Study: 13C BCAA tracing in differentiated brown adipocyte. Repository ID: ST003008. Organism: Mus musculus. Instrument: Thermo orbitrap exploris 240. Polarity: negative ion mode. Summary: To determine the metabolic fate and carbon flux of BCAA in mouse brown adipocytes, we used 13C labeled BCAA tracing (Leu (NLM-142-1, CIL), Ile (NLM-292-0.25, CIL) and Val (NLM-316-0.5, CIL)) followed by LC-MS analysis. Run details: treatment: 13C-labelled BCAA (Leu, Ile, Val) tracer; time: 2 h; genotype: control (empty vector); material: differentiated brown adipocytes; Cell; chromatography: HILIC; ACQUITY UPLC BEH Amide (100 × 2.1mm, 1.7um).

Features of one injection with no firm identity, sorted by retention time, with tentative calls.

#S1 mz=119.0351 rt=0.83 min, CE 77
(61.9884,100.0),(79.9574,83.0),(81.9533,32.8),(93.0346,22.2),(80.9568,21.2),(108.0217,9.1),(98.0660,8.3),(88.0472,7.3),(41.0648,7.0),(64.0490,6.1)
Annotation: Tentative composition C4H7O4-. Much of the strong signal is not assigned to this ion. The spectrum may be mixed.

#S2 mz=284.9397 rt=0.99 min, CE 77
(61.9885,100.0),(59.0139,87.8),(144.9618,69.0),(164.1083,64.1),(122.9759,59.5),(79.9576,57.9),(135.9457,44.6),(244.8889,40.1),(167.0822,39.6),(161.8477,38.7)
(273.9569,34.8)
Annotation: Reads as inorganic or metal-containing ion. A better scan would help confirm this.

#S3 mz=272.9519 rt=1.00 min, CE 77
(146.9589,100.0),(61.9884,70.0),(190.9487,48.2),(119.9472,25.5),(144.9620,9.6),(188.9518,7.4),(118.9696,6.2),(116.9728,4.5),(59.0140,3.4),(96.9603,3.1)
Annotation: Reads as inorganic or metal-containing ion.

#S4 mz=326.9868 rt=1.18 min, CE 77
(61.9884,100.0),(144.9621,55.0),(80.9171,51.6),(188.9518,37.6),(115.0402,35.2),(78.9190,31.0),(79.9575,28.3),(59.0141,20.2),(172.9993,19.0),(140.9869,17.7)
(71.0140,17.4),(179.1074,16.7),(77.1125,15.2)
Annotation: Reads as inorganic or metal-containing ion.

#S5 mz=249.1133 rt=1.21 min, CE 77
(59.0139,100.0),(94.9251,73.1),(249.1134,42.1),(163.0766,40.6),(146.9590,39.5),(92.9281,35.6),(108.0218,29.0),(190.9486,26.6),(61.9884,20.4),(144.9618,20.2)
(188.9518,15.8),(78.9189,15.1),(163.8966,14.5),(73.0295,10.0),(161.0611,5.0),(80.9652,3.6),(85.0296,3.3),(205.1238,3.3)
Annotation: Composition C14H17O4-; not identified further. Much of the strong signal is not assigned to this ion. The spectrum may be mixed.

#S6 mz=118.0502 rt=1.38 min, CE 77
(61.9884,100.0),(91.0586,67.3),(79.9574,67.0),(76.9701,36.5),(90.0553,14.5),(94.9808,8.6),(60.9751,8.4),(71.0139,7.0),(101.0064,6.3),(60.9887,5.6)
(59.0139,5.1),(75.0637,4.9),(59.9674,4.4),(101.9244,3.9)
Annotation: Precursor loses C4H8 to 61.9884. Small ions: 71.0139 C3H3O2-, 59.0139 C2H3O2-. The spectrum may be mixed.

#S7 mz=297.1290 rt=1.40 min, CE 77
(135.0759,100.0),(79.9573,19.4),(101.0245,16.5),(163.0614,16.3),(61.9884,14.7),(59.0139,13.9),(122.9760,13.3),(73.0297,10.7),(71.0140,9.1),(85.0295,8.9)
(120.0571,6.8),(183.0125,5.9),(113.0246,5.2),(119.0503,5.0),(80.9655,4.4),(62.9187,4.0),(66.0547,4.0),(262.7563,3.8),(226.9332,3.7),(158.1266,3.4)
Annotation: Precursor loses C6H10O5 to 135.0759. Small ions: 163.0614 C6H11O5-, 101.0245 C4H5O3-, 73.0297 C3H5O2-, 71.0140 C3H3O2-, 59.0139 C2H3O2-.

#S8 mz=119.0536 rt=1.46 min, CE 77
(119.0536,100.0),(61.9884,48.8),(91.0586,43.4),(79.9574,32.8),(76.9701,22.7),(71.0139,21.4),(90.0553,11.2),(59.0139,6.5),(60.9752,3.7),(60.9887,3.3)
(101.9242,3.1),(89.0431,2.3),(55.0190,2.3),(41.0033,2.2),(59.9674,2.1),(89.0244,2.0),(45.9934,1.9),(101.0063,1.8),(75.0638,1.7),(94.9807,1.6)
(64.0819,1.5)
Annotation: Precursor loses CO to 91.0586.

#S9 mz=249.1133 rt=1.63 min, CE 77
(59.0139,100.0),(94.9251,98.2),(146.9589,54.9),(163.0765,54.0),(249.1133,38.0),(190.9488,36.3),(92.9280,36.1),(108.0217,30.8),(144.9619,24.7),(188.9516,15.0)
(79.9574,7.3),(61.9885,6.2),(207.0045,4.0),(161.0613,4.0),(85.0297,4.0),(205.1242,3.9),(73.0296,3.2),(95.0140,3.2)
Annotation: Likely formula C14H18O4 ([M-H]-, ion C14H17O4-). Much of the strong signal is not assigned to this ion. The spectrum may be mixed.

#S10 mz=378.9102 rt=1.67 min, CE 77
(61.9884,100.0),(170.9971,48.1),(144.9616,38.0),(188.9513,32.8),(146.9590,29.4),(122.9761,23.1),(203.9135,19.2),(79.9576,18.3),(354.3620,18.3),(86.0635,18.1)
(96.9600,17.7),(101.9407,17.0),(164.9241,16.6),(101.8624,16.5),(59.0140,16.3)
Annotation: Reads as inorganic or metal-containing ion.

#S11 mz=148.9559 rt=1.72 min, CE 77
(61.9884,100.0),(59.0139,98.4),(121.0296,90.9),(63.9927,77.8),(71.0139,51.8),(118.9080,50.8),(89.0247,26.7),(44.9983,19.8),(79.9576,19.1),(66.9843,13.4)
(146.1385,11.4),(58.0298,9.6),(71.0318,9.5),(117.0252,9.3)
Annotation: No confident match or formula.

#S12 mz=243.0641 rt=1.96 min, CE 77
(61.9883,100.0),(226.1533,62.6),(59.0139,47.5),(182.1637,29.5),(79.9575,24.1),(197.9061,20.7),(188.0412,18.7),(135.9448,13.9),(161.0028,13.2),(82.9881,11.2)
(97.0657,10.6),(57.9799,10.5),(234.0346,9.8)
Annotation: Small ions: 97.0657 C6H9O-, 59.0139 C2H3O2-.

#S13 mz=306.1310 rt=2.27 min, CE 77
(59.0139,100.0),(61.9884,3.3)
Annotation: Formula candidates: C11H20N3O7- (score 0.41, explains 56%). Small ions: 59.0139 C2H3O2-.

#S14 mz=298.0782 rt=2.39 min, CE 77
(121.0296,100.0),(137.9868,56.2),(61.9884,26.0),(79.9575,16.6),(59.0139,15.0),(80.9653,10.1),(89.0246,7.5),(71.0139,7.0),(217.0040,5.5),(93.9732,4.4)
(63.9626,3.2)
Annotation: Formula candidates: C10H20NO5S2- (score 0.38, explains 91%). Small ions: 89.0246 C3H5O3-, 71.0139 C3H3O2-, 59.0139 C2H3O2-.

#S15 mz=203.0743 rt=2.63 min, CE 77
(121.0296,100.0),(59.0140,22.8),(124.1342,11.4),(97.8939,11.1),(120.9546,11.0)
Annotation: Formula candidates: C9H15O3S- (score 0.14, explains 60%). Small ions: 59.0140 C2H3O2-. The spectrum may be mixed.

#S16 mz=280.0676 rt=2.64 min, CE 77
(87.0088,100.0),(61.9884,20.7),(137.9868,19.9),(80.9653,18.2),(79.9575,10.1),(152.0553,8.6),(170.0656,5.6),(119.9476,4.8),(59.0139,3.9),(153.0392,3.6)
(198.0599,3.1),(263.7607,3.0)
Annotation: Formula candidates: C9H14NO9- (score 0.58, explains 40%). Small ions: 87.0088 C3H3O3-.

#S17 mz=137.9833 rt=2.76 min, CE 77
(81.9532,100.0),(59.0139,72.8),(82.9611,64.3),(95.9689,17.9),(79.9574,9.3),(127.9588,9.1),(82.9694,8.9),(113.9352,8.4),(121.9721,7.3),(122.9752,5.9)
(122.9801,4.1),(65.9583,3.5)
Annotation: Reads as inorganic or metal-containing ion. The spectrum may be mixed.

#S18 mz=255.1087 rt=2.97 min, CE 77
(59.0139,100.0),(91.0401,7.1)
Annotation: Tentative composition C9H19O8-.

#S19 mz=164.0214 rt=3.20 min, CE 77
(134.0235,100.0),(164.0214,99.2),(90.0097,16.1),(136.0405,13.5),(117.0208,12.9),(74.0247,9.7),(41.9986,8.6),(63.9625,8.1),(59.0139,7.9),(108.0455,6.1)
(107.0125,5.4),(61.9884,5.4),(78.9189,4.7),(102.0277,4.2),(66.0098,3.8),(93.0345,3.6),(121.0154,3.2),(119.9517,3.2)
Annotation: Small ions: 74.0247 C2H4NO2-, 59.0139 C2H3O2-.

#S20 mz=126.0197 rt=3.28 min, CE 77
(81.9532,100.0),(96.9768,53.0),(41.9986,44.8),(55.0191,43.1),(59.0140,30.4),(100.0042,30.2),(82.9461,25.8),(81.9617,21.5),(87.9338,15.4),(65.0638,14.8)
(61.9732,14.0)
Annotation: Likely formula C5H5NO3 ([M-H]-, ion C5H4NO3-). Much of the strong signal is not assigned to this ion.

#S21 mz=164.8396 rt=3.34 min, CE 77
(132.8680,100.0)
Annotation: Reads as inorganic or metal-containing ion. The spectrum may be mixed.

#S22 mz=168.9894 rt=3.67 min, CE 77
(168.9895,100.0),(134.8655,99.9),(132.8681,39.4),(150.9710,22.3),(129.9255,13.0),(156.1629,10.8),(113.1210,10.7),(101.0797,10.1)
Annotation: Reads as inorganic or metal-containing ion.
